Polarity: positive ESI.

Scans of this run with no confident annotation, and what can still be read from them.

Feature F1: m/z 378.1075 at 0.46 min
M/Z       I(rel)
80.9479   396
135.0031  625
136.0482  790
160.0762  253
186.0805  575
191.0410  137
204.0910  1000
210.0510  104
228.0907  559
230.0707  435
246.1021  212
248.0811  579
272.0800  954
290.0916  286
Formula: undetermined. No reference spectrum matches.

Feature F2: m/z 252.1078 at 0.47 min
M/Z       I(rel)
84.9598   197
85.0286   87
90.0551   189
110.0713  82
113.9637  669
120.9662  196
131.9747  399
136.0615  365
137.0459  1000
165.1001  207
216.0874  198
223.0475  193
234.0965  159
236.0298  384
Composition C9H18NO7+; not identified further. This scan alone may not settle the call.

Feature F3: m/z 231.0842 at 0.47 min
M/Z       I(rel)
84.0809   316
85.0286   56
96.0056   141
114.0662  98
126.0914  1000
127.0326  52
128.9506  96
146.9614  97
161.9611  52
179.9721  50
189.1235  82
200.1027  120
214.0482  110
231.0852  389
Fragments with one fitting formula: 126.0914 C7H12NO+, 114.0662 C4H8N3O+, 84.0809 C5H10N+. Often a marker: 84.0809 (lysine or pipecolate immonium); isomers are possible. Formula: undetermined. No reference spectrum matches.

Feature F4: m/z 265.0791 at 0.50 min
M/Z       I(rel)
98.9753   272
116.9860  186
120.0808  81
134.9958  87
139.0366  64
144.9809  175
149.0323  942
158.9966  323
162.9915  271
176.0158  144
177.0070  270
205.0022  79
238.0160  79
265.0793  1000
[M+Na]+ of C10H14N2O5, probably Thymidine, Cc1cn(C2CC(O)C(CO)O2)c(=O)[nH]c1=O.

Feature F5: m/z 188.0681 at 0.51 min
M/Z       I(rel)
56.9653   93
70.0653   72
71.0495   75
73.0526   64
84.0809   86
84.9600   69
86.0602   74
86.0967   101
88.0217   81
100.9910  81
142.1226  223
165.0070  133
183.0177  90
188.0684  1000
Composition C9H11NNaO2+; not identified further. This ion alone may not settle the call.

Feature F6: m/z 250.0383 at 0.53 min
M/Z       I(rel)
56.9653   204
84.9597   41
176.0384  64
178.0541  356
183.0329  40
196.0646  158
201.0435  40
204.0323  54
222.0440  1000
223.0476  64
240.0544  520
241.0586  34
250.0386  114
Probably not a sample metabolite as such: calcium adduct ion, CaC10H12NO4+.

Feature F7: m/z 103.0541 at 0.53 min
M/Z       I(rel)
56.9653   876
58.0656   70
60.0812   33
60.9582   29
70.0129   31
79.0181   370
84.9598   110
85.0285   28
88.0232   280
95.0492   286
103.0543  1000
Ion formula probably C8H7+. Possibly formed in the source. Some main peaks are unassigned, so the spectrum may be mixed.

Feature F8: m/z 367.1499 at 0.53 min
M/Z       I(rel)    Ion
85.0285   94        C4H5O2+
130.0652  84        C9H8N+
132.0807  183       C9H10N+
144.0809  138       C10H10N+
146.0600  248       C9H8NO+
156.0814  133       C11H10N+
188.0706  1000      C11H10NO2+ (C6H13NO5 lost)
202.0858  107       C12H12NO2+ (C5H11NO5 lost)
205.0972  191       C11H13N2O2+ (C6H10O5 lost)
229.0974  188       C13H13N2O2+ (C4H10O5 lost)
230.0811  255       C13H12NO3+ (C4H11NO4 lost)
247.1074  173       C13H15N2O3+ (C4H8O4 lost)
258.1122  125       C15H16NO3+ (C2H7NO4 lost)
332.1125  80        C17H18NO6+ (H2O + NH3 lost)
Tentatively Tryptophan 2-C-mannoside, NC(Cc1c(C2OC(CO)C(O)C(O)C2O)[nH]c2ccccc12)C(=O)O (C17H22N2O7, [M+H]+).
Ranked candidates for C17H22N2O7 [M+H]+: Tryptophan 2-C-mannoside, NC(Cc1c(C2OC(CO)C(O)C(O)C2O)[nH]c2ccccc12)C(=O)O, p=0.52; 1-beta-D-Glucopyranosyl-L-tryptophan, NC(Cc1cn(C2OC(CO)C(O)C(O)C2O)c2ccccc12)C(=O)O, p=0.17; something else, p=0.31

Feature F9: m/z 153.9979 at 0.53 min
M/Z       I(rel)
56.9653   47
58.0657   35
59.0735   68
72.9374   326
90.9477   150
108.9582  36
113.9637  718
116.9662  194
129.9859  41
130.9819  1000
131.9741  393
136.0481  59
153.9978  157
Reads as inorganic or metal-containing ion.

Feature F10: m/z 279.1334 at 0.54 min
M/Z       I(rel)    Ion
56.0500   70        C3H6N+
84.0446   168       C4H6NO+ (C10H13NO3 lost)
86.0601   107       C4H8NO+ (C10H11NO3 lost)
104.0528  307
116.0706  124       C5H10NO2+ (C9H9NO2 lost)
120.0808  901       C8H10N+ (C6H9NO4 lost)
130.0498  86        C5H8NO3+ (C9H11NO lost)
132.0656  1000      C5H10NO3+ (C9H9NO lost)
133.0318  230
136.0757  120       C8H10NO+ (C6H9NO3 lost)
150.0585  399
221.0185  73
233.0696  52
279.1334  144       C14H19N2O4+ precursor
Likely NC(Cc1ccccc1)C(=O)N1CC(O)CC1C(=O)O or a close isomer (C14H18N2O4, [M+H]+).
Ranked candidates for C14H18N2O4 [M+H]+: NC(Cc1ccccc1)C(=O)N1CC(O)CC1C(=O)O, p=0.76; something else, p=0.24

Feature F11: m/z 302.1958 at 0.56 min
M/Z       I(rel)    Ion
80.9480   42
84.0810   142       C5H10N+
84.9601   57
85.0286   70        C4H5O2+
102.0915  56        C5H12NO+
127.0392  44        C6H7O3+ (C9H21NO2 lost)
145.0496  222       C6H9O4+ (C9H19NO lost)
162.0760  274       C6H12NO4+ (C9H16O lost)
202.1074  727       C9H16NO4+ (C6H12O lost)
215.1298  180       C14H17NO+•
222.0429  61
256.8835  52
279.9223  44
302.1960  1000      C15H28NO5+ precursor
Tentatively CC1(C)CC(O)CC(C)(C)N1CCOC(=O)CCC(=O)O (C15H27NO5, [M+H]+).
Ranked candidates for C15H27NO5 [M+H]+: CC1(C)CC(O)CC(C)(C)N1CCOC(=O)CCC(=O)O, p=0.70; something else, p=0.30

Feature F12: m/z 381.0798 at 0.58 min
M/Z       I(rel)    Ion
63.0096   70
73.9557   70
115.0392  71        C5H7O3+
140.0686  91
159.8949  74
199.0205  122       C6H8NaO6+ (C9H10O4 lost)
205.0478  1000      C9H10NaO4+ (C6H8O6 lost)
215.8854  88
220.1179  85
Ion formula probably C15H18NaO10+. This scan alone may not settle the call.

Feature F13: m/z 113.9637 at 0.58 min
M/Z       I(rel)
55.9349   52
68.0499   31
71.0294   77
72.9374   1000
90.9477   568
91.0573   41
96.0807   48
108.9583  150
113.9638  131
Probably not a sample metabolite as such: iron adduct ion, FeC2H4NO+.

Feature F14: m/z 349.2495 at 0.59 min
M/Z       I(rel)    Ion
84.0807   84        C5H10N+
146.0968  52        C10H12N+
158.1541  142       C9H20NO+ (C11H13NO2 lost)
163.0957  42
167.0816  62        C8H11N2O2+ (C12H22O lost)
184.1694  456       C11H22NO+ (C9H11NO2 lost)
185.1727  45
192.1020  451       C11H14NO2+ (C9H19NO lost)
209.1293  67        C11H17N2O2+ (C9H16O lost)
218.9483  47
249.1586  72
274.9061  45
275.1775  43
349.2492  1000      C20H33N2O3+ precursor
C20H33N2O3+; most likely C20H32N2O3 as [M+H]+. No structure assigned.
Ranked candidates for C20H32N2O3 [M+H]+: CC1(C)CC(O)CC(C)(C)N1CCNC(Cc1ccccc1)C(=O)O (in silico), p=0.22; something else, p=0.78

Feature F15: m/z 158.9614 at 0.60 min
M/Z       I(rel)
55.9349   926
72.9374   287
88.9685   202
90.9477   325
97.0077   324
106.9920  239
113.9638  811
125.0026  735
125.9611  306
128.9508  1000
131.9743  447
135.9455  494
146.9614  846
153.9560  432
Reads as inorganic or metal-containing ion.

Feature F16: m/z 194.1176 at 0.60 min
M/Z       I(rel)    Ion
58.0656   159       C3H8N+ (C8H8O2 lost)
89.0597   96
107.0490  30        C7H7O+ (C4H9NO lost)
133.0859  23
135.0441  542       C8H7O2+ (C3H9N lost)
136.0472  17
142.9784  20
170.9733  23
188.9245  16
194.1176  1000      C11H16NO2+ precursor
Tentatively (4-carboxyphenyl)methyl-trimethylazanium, C[N+](C)(C)Cc1ccc(C(=O)O)cc1 (C11H16NO2, [M]+).
Ranked candidates for C11H16NO2 [M]+: (4-carboxyphenyl)methyl-trimethylazanium, C[N+](C)(C)Cc1ccc(C(=O)O)cc1, p=0.56; (3-carboxyphenyl)methyl-trimethylazanium, C[N+](C)(C)Cc1cccc(C(=O)O)c1, p=0.06; something else, p=0.38

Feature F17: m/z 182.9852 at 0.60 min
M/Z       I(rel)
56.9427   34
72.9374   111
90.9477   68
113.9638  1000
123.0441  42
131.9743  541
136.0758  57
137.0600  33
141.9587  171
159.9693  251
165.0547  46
Reads as inorganic or metal-containing ion.

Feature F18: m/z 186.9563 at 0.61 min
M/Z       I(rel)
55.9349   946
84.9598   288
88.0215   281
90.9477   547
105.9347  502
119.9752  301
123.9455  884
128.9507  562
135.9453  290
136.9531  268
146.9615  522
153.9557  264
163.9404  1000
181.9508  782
Reads as inorganic or metal-containing ion.

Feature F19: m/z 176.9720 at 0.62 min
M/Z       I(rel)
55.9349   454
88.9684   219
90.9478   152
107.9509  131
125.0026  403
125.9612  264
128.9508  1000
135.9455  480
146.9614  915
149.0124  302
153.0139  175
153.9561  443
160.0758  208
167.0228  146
Reads as inorganic or metal-containing ion.

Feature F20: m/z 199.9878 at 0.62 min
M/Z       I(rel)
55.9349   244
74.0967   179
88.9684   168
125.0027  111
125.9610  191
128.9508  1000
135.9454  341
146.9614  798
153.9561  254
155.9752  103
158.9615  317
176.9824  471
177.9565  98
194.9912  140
Reads as inorganic or metal-containing ion.

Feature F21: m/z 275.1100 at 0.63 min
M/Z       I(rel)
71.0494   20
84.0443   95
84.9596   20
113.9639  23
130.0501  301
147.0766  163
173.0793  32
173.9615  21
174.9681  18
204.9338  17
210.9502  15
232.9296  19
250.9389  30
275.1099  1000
Fragments with one fitting formula: 147.0766 C5H11N2O3+, 130.0501 C5H8NO3+, 84.0443 C4H6NO+, 71.0494 C4H7O+. Often a marker: 84.0443 (glutamate or glutamine fragment); isomers are possible. Formula: undetermined. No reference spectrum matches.

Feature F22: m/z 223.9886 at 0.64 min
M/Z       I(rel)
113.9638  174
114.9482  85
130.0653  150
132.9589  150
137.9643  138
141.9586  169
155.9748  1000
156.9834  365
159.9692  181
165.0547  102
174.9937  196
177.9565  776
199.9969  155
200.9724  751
Reads as inorganic or metal-containing ion.

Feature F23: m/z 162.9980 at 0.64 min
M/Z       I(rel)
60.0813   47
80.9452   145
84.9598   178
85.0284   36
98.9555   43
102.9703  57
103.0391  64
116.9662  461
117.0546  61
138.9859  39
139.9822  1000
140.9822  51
Reads as inorganic or metal-containing ion. This scan alone may not settle the call.

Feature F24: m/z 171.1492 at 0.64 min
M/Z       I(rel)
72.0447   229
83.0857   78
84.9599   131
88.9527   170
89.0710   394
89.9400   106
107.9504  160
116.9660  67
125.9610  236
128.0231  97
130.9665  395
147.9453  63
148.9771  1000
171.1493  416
Ion formula probably C9H19N2O+. Some main peaks are unassigned, so the spectrum may be mixed.

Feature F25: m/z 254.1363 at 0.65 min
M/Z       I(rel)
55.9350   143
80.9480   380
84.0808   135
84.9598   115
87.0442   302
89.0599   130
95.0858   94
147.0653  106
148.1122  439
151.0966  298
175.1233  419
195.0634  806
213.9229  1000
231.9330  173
Composition C11H21NNaO4+; not identified further. This scan alone may not settle the call.

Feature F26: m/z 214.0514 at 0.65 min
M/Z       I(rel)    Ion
59.9907   210       CH2NS+ (C6H11NaO3 lost)
74.0062   1000      C2H4NS+ (C5H9NaO3 lost)
76.0217   352       C2H6NS+ (C5H7NaO3 lost)
84.0444   188       C4H6NO+ (C3H7NaO2S lost)
84.9597   382
88.0757   294       C4H10NO+ (C3H3NaO2S lost)
120.0118  442       C3H6NO2S+ (C4H7NaO lost)
130.0499  287       C5H8NO3+ (C2H5NaS lost)
149.9403  486
162.0220  240       C5H8NO3S+ (C2H5Na lost)
172.9429  296
176.9382  275
179.0480  349
190.9525  400
Ion formula probably C7H13NNaO3S+. This ion alone may not settle the call.

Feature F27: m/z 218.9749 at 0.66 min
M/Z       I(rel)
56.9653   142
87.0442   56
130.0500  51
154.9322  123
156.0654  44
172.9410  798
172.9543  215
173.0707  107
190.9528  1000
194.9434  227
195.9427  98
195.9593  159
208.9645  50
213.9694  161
Reads as inorganic or metal-containing ion.

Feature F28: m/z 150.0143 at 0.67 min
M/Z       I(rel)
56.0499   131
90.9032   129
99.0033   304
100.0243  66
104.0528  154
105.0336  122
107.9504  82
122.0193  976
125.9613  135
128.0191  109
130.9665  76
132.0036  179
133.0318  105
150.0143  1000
Mass differences fit H2O to 132.0036, CO to 122.0193. Formula: undetermined. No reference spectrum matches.

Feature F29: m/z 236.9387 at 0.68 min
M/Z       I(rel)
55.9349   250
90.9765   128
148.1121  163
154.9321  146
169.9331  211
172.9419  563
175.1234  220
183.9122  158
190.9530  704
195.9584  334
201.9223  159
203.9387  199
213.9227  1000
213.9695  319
Reads as inorganic or metal-containing ion.
